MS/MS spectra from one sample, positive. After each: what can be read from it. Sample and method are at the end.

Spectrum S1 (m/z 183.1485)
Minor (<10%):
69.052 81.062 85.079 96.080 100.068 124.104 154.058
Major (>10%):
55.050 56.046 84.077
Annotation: Best ion formula, uncertain: C10H19N2O+. Another ion of the same compound would help confirm this. Much of the strong signal is not assigned to this ion. RT = 26 s

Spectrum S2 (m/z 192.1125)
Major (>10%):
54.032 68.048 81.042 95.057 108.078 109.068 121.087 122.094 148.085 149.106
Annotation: Neutral losses: HNCO to 149.106. No formula scored well. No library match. RT = 26 s

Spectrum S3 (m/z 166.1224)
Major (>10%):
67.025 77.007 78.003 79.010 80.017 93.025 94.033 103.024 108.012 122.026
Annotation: Best ion formula, uncertain: C10H16NO+. Another ion of the same compound would help confirm this. Much of the strong signal is not assigned to this ion. RT = 28 s

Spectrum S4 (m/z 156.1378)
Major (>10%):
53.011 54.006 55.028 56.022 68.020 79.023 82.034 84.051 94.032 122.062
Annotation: Best ion formula, uncertain: C9H18NO+. Much of the strong signal is not assigned to this ion. RT = 33 s

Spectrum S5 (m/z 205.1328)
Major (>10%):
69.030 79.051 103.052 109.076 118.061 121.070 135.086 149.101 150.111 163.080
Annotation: By mass alone: 109.076 C6H9N2+. No formula scored well. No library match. RT = 35 s

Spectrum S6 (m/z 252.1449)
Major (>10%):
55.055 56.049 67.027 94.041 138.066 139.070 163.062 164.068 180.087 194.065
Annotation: By mass alone: 56.049 C3H6N+, 55.055 C4H7+. No formula scored well. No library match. RT = 41 s

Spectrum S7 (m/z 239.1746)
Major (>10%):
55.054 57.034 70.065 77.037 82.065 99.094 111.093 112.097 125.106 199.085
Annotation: Best ion formula, uncertain: C13H23N2O2+. Confidence 0.59. RT = 45 s.
Peak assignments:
  125.106 = C7H13N2+
  111.093 = C6H11N2+
  82.065 = C5H8N+
  77.037 = C6H5+
  70.065 = C4H8N+
  57.034 = C3H5O+
  55.054 = C4H7+

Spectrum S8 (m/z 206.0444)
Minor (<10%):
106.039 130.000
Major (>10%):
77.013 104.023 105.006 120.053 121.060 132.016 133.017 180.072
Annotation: The ion is C10H8NO4+. This scan alone may not settle the call. Much of the strong signal is not assigned to this ion. RT = 47 s

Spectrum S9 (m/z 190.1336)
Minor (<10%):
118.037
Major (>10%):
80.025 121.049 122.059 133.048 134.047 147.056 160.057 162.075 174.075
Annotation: Best ion formula, uncertain: C11H16N3+. This scan alone may not settle the call. Much of the strong signal is not assigned to this ion. RT = 48 s

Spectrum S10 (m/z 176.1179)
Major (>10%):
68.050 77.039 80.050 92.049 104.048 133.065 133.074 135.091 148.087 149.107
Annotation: Best ion formula, uncertain: C10H14N3+. Confidence 0.76. RT = 52 s.
Peak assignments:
  149.107 = C9H13N2+ (loss of HCN)
  148.087 = C8H10N3+ (loss of C2H4)
  135.091 = C8H11N2+ (loss of C2H3N)
  104.048 = C7H6N+ (loss of C3H8N2)
  92.049 = C6H6N+ (loss of C4H8N2)
  80.050 = C5H6N+ (loss of C5H8N2)
  77.039 = C6H5+ (loss of C4H9N3)
  68.050 = C4H6N+

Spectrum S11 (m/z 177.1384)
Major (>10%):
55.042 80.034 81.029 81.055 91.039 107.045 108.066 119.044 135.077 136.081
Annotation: Best ion formula, uncertain: C11H17N2+. This scan alone may not settle the call. Much of the strong signal is not assigned to this ion. RT = 53 s

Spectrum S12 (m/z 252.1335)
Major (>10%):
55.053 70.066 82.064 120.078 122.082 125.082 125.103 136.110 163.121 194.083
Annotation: By mass alone: 70.066 C4H8N+, 55.053 C4H7+. Candidate ion formulas, none certain: C12H18N3O3+ (67% of fragment height). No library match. RT = 60 s

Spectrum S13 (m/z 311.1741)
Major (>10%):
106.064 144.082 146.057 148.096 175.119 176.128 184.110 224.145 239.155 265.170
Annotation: Likely formula C19H22N2O2 ([M+H]+, ion C19H23N2O2+). Confidence 0.72. RT = 61 s.
Peak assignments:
  265.170 = C18H21N2+ (loss of CH2O2)
  239.155 = C16H19N2+ (loss of C3H4O2)
  224.145 = C16H18N+ (loss of C3H5NO2)
  144.082 = C10H10N+
  106.064 = C7H8N+

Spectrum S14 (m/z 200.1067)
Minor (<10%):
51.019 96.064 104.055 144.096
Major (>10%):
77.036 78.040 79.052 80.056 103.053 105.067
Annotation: Best ion formula, uncertain: C13H14NO+. Another ion of the same compound would help confirm this. Much of the strong signal is not assigned to this ion. RT = 63 s

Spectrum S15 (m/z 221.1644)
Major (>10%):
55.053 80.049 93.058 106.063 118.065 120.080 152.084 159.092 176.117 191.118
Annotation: By mass alone: 80.049 C5H6N+, 55.053 C4H7+. Candidate ion formulas, none certain: C13H21N2O+ (67% of fragment height). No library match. RT = 66 s

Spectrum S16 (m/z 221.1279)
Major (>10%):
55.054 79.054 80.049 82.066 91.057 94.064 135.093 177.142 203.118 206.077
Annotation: Best ion formula, uncertain: C12H17N2O2+. Confidence 0.77. RT = 69 s.
Peak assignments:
  203.118 = C12H15N2O+ (loss of H2O)
  94.064 = C6H8N+
  82.066 = C5H8N+
  80.049 = C5H6N+
  79.054 = C6H7+
  55.054 = C4H7+

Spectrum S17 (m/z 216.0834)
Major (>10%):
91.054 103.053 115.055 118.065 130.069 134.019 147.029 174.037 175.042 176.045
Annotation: The ion is C13H14NS+. This scan alone may not settle the call. Confidence 0.91. RT = 69 s.
Structure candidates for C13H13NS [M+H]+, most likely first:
  0.12 2-but-3-enyl-4-phenyl-1,3-thiazole, C=CCCc1nc(-c2ccccc2)cs1
  0.05 2-(cyclopropylmethyl)-4-phenyl-1,3-thiazole, c1ccc(-c2csc(CC3CC3)n2)cc1
  0.83 other
Peak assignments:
  174.037 = C10H8NS+ (loss of C3H6)
  118.065 = C8H8N+ (loss of C5H6S)
  115.055 = C9H7+
  103.053 = C8H7+
  91.054 = C7H7+

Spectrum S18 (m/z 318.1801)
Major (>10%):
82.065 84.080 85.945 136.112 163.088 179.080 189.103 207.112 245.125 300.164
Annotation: By mass alone: 136.112 C9H14N+, 84.080 C5H10N+, 82.065 C5H8N+. Candidate ion formulas, none certain: C17H24N3O3+ (57% of fragment height). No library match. RT = 69 s

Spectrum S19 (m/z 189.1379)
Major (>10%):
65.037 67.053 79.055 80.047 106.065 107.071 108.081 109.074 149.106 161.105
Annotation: Best ion formula, uncertain: C12H17N2+. Confidence 0.85. RT = 71 s.
Peak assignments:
  149.106 = C9H13N2+ (loss of C3H4)
  109.074 = C6H9N2+ (loss of C6H8)
  108.081 = C7H10N+ (loss of C5H7N)
  106.065 = C7H8N+ (loss of C5H9N)
  79.055 = C6H7+
  67.053 = C5H7+

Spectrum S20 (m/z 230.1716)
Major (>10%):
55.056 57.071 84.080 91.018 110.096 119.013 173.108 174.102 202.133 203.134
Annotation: No formula scored well. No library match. RT = 72 s

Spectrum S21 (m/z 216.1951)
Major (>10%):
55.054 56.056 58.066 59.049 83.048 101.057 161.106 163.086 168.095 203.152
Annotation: Likely formula C12H25NO2 ([M+H]+, ion C12H26NO2+). Confidence 0.82. RT = 78 s.
Peak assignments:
  83.048 = C5H7O+
  59.049 = C3H7O+
  58.066 = C3H8N+
  55.054 = C4H7+

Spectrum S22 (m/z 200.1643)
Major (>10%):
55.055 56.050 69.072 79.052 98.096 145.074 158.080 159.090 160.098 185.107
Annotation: Likely formula C11H21NO2 ([M+H]+, ion C11H22NO2+). Much of the strong signal is not assigned to this ion. RT = 79 s

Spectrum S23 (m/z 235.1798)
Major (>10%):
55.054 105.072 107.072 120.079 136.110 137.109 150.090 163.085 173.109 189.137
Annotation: Neutral losses: C2H6O to 189.137. By mass alone: 55.054 C4H7+. No formula scored well. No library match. RT = 80 s

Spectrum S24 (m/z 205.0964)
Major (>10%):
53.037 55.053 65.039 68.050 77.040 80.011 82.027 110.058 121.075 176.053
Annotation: Likely formula C11H12N2O2 ([M+H]+, ion C11H13N2O2+). RT = 81 s

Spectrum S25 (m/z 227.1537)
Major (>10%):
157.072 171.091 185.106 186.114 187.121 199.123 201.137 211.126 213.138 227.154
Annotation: Likely formula C15H18N2 ([M+H]+, ion C15H19N2+). Confidence 0.72. RT = 87 s.
Peak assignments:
  227.154 = C15H19N2+ precursor
  213.138 = C14H17N2+ (loss of CH2)
  201.137 = C13H17N2+ (loss of C2H2)
  199.123 = C13H15N2+ (loss of C2H4)
  187.121 = C12H15N2+ (loss of C3H4)
  185.106 = C12H13N2+ (loss of C3H6)
  171.091 = C11H11N2+ (loss of C4H8)

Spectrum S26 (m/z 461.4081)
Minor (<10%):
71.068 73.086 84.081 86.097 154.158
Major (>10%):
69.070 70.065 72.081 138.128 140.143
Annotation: Candidate ion formulas, none certain: C29H53N2O2+ (75% of fragment height). If right, neutral C29H52N2O2, [M+H]+. Under C29H53N2O2+: assigned ions: 154.158 C10H20N+, 140.143 C9H18N+, 138.128 C9H16N+, 86.097 C5H12N+, 84.081 C5H10N+, 72.081 C4H10N+, 70.065 C4H8N+, 69.070 C5H9+. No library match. RT = 88 s

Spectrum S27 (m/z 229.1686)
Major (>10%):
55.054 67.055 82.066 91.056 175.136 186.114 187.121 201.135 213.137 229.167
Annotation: Neutral losses: C3H6 to 187.121, 3 H2O to 175.136. By mass alone: 82.066 C5H8N+, 67.055 C5H7+, 55.054 C4H7+. No formula scored well. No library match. RT = 88 s

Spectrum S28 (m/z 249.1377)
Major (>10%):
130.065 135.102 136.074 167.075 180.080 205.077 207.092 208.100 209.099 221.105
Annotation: Neutral losses: C3H6 to 207.092. By mass alone: 130.065 C9H8N+. No formula scored well. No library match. RT = 91 s

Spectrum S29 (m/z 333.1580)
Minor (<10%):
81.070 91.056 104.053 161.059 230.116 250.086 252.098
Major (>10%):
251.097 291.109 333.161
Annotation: By mass alone: 81.070 C6H9+. Candidate ion formulas, none certain: C13H25N4O4S+ (86% of fragment height). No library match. RT = 93 s

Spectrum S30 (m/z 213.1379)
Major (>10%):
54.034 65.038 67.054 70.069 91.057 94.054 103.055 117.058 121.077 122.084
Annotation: Likely formula C14H16N2 ([M+H]+, ion C14H17N2+). RT = 94 s

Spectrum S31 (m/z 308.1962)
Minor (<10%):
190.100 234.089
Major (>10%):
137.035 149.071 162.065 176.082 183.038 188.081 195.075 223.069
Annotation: Candidate ion formulas, none certain: C16H26N3O3+ (46% of fragment height). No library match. RT = 98 s

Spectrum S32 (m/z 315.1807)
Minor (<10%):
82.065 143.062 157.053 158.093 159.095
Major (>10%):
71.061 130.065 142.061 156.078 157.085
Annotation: By mass alone: 71.061 C3H7N2+. Candidate ion formulas, none certain: C17H23N4O2+ (84% of fragment height). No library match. RT = 101 s

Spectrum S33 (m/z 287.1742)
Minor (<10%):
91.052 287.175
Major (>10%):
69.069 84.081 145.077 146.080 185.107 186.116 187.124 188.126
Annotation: Best ion formula, uncertain: C17H23N2O2+. Confidence 0.54. RT = 103 s.
Peak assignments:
  287.175 = C17H23N2O2+ precursor
  187.124 = C12H15N2+
  185.107 = C12H13N2+
  145.077 = C9H9N2+
  84.081 = C5H10N+
  69.069 = C5H9+

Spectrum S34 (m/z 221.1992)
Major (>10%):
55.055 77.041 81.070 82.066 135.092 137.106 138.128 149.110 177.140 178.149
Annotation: By mass alone: 55.055 C4H7+. No formula scored well. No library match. RT = 111 s

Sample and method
Source given for the study: Marine sponges, algae and tunicates
Study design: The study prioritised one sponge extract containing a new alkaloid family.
Run details: method: UPLC-QTOF MS/MS, Agilent 6545; material: marine sponge n-BuOH extract; extract: n-BuOH partition of EtOH extract
Title: Marine Specimens Lab
